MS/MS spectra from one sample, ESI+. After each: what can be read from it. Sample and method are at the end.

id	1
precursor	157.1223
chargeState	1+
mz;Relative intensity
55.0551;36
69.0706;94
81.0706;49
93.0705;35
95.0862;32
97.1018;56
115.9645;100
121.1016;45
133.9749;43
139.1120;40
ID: Likely formula C9H16O2 ([M+H]+, ion C9H17O2+). Eluted at 421 s.
Peak assignments: 139.1120 C9H15O+ (H2O lost); 121.1016 C9H13+ (2 H2O lost); 97.1018 C7H13+ (C2H4O2 lost); 95.0862 C7H11+ (C2H6O2 lost); 93.0705 C7H9+ (C2H8O2 lost); 81.0706 C6H9+ (C3H8O2 lost); 69.0706 C5H9+ (C4H8O2 lost); 55.0551 C4H7+
Structure candidates for C9H16O2 [M+H]+, most likely first: Delta-nonalactone, CCCCC1CCCC(=O)O1, p=0.10; Allyl hexanoate, C=CCOC(=O)CCCCC, p=0.08; Hept-trans-2-en-1-yl acetate, CCCCC=CCOC(C)=O, p=0.06; 8-ethyloxocan-2-one, CCC1CCCCCC(=O)O1, p=0.06; -Nonanolactone, CCCCCC1CCC(=O)O1, p=0.05; not listed, p=0.65

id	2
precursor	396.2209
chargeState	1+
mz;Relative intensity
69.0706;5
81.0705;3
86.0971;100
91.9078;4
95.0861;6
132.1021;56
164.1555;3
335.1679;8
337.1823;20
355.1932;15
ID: Formula candidates: C21H34NO4S+ (64% of fragment height). If right, neutral C21H33NO4S, [M+H]+. Assuming C21H34NO4S+: fragments: 335.1679 C19H27O3S+, 132.1021 C6H14NO2+, 95.0861 C7H11+, 86.0971 C5H12N+, 69.0706 C5H9+. Eluted at 421 s.

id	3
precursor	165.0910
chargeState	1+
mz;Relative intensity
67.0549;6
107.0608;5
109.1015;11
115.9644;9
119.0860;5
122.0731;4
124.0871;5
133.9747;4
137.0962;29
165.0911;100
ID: Likely formula C10H12O2 ([M+H]+, ion C10H13O2+). Eluted at 424 s.
Peak assignments: 165.0911 C10H13O2+ (precursor); 137.0962 C9H13O+ (CO lost); 122.0731 C8H10O+•; 119.0860 C9H11+ (CH2O2 lost); 109.1015 C8H13+ (C2O2 lost); 67.0549 C5H7+ (C5H6O2 lost)
Structure candidates for C10H12O2 [M+H]+, most likely first: Duroquinone, CC1=C(C)C(=O)C(C)=C(C)C1=O, p=0.37; not listed, p=0.63

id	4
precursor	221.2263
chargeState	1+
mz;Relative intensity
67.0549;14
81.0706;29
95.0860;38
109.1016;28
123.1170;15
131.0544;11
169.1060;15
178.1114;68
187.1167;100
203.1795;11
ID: Best ion formula, uncertain: C16H29+. This spectrum alone may not be enough to confirm it. Some main peaks are unassigned, so the spectrum may be mixed. Eluted at 427 s.

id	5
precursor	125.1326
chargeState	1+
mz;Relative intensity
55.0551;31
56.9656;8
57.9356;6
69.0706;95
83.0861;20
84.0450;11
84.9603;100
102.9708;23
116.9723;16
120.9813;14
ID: Composition C9H17+; not identified further. Eluted at 429 s.

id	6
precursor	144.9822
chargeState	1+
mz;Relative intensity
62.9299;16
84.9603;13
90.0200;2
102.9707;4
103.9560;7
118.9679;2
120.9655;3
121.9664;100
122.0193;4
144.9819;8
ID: Likely inorganic or metal-containing ion. Eluted at 432 s.

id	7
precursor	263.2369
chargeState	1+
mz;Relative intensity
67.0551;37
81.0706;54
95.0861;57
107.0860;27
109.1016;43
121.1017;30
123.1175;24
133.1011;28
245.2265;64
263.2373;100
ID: Composition C18H31O+; not identified further. Eluted at 433 s.
Peak assignments: 263.2373 C18H31O+ (precursor); 245.2265 C18H29+ (H2O lost); 133.1011 C10H13+; 123.1175 C9H15+; 121.1017 C9H13+; 109.1016 C8H13+; 107.0860 C8H11+; 95.0861 C7H11+; 81.0706 C6H9+; 67.0551 C5H7+

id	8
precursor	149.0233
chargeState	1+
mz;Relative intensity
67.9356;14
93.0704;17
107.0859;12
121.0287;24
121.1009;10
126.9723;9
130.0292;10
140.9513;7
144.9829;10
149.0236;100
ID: Best ion formula, uncertain: C8H5O3+. Eluted at 433 s.

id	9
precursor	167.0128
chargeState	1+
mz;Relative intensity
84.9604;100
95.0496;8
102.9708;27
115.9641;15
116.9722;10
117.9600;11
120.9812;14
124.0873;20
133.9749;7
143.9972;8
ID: Likely inorganic or metal-containing ion. Eluted at 434 s.

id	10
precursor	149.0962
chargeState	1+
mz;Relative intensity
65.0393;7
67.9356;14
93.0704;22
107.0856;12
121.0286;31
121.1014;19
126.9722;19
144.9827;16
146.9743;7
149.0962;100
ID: Composition C10H13O+; not identified further. Eluted at 439 s.

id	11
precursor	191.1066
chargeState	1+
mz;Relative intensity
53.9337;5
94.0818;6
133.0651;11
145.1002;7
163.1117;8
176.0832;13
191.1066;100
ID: Likely formula C12H14O2 ([M+H]+, ion C12H15O2+). Eluted at 440 s.
Peak assignments: 191.1066 C12H15O2+ (precursor); 176.0832 C11H12O2+•; 163.1117 C11H15O+ (CO lost); 133.0651 C9H9O+ (C3H6O lost)
Structure candidates for C12H14O2 [M+H]+, most likely first: 2,5,7-trimethyl-2H-chromen-6-ol, Cc1cc2c(c(C)c1O)C=CC(C)O2, p=0.39; 5,7,8-trimethyl-2H-chromen-6-ol, Cc1c(C)c2c(c(C)c1O)C=CCO2, p=0.17; 3,3,7-trimethyl-2H-1-benzofuran-5-carbaldehyde, Cc1cc(C=O)cc2c1OCC2(C)C, p=0.07; not listed, p=0.37

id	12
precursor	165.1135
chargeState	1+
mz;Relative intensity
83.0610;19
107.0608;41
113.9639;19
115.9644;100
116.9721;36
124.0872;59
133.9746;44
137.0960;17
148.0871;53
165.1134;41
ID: Best ion formula, uncertain: C8H13N4+. Eluted at 441 s.

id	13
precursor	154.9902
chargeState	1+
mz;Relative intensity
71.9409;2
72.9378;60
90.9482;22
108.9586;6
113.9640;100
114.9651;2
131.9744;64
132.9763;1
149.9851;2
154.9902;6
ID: Likely inorganic or metal-containing ion. Eluted at 443 s.

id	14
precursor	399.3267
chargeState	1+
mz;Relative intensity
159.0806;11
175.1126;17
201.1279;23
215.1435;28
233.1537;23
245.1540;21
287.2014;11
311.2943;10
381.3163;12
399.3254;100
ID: Best ion formula, uncertain: C27H43O2+. Eluted at 443 s.
Peak assignments: 399.3254 C27H43O2+ (precursor); 381.3163 C27H41O+ (H2O lost); 311.2943 C20H39O2+ (C7H4 lost); 287.2014 C19H27O2+; 245.1540 C16H21O2+; 233.1537 C15H21O2+; 215.1435 C15H19O+; 201.1279 C14H17O+; 175.1126 C12H15O+; 159.0806 C11H11O+
Structure candidates for C27H42O2 [M+H]+, most likely first: CC(C)CCCC(C)C1CCC2C3=C(CCC21C)C1(C)CCC(O)CC1=CC3=O, p=0.35; calicoferol E, Cc1ccc(O)cc1CCC1C(=O)CCC2(C)C(C(C)CCCC(C)C)CCC12, p=0.08; CC(C)CCCC(C)C1CCC2C3=CCC4CC(=O)CCC4(C)C3C(=O)CC21C, p=0.06; not listed, p=0.51

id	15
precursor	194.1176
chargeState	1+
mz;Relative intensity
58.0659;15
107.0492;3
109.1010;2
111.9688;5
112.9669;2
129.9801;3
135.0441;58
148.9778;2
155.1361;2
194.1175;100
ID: [M]+ of C11H16NO2; best candidate, uncertain: (4-carboxyphenyl)methyl-trimethylazanium, C[N+](C)(C)Cc1ccc(C(=O)O)cc1. Eluted at 445 s.
Peak assignments: 194.1175 C11H16NO2+ (precursor); 135.0441 C8H7O2+ (C3H9N lost); 107.0492 C7H7O+ (C4H9NO lost); 58.0659 C3H8N+
Structure candidates for C11H16NO2 [M]+, most likely first: (4-carboxyphenyl)methyl-trimethylazanium, C[N+](C)(C)Cc1ccc(C(=O)O)cc1, p=0.57; (3-carboxyphenyl)methyl-trimethylazanium, C[N+](C)(C)Cc1cccc(C(=O)O)c1, p=0.06; not listed, p=0.37

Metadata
Sample origin: Rattus norvegicus
Instrument: Q Exactive
Sample: strain: Sprague Dawley; extract: methanol-water methanol-water (1:1); time: time point 3; latitude and longitude as deposited: 42.06 N, 87.67 W; material: feces; method: C18 reverse phase, positive mode, Q Exactive; sleep: ad libitum; treatment: prebiotic diet (GOS and polydextrose)
Title: ONR Primary - Stool and Plasma
Keywords: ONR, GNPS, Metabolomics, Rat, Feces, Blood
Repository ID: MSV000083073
